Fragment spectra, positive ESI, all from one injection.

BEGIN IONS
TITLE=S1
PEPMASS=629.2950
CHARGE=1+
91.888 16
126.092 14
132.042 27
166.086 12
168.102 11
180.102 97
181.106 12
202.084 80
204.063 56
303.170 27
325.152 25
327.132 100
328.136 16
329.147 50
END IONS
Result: Best ion formula, uncertain: C33H42N4NaO7+. Confidence 0.56. Retention 218 s.
Peak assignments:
- 303.170 C17H23N2O3+
- 204.063 C9H11NNaO3+
- 202.084 C10H13NNaO2+
- 180.102 C10H14NO2+
- 168.102 C9H14NO2+
- 166.086 C9H12NO2+
- 132.042 C6H7NNaO+
- 126.092 C7H12NO+

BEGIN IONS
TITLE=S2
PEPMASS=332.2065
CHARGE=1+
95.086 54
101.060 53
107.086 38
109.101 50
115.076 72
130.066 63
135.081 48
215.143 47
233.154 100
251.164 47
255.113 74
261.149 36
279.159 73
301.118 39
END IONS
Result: Small ions: 135.081 C9H11O+, 130.066 C9H8N+, 115.076 C6H11O2+, 109.101 C8H13+, 107.086 C8H11+, 101.060 C5H9O2+, 95.086 C7H11+. Possible markers: 130.066 (indole methylene). Retention 191 s.

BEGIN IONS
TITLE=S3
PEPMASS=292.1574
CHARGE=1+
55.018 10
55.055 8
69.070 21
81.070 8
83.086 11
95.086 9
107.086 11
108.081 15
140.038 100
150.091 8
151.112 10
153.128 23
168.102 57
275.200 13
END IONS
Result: Tentatively 2-[[(E)-dec-2-enoyl]-methylamino]ethanesulfonic acid, CCCCCCCC=CC(=O)N(C)CCS(=O)(=O)O (C13H25NO4S, [M+H]+). Confidence 0.50. Retention 235 s.
Ranked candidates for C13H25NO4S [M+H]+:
- 2-[[(E)-dec-2-enoyl]-methylamino]ethanesulfonic acid, CCCCCCCC=CC(=O)N(C)CCS(=O)(=O)O, p=50%
- not listed, p=50%
Peak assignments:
- 168.102 C9H14NO2+ (C4H12O2S lost)
- 153.128 C10H17O+ (C3H9NO3S lost)
- 151.112 C10H15O+ (C3H11NO3S lost)
- 150.091 C9H12NO+ (C4H14O3S lost)
- 140.038 C3H10NO3S+ (C10H16O lost)
- 108.081 C7H10N+ (C6H16O4S lost)
- 107.086 C8H11+ (C5H15NO4S lost)
- 95.086 C7H11+ (C6H15NO4S lost)
- 83.086 C6H11+
- 81.070 C6H9+
- 69.070 C5H9+
- 55.055 C4H7+
- 55.018 C3H3O+

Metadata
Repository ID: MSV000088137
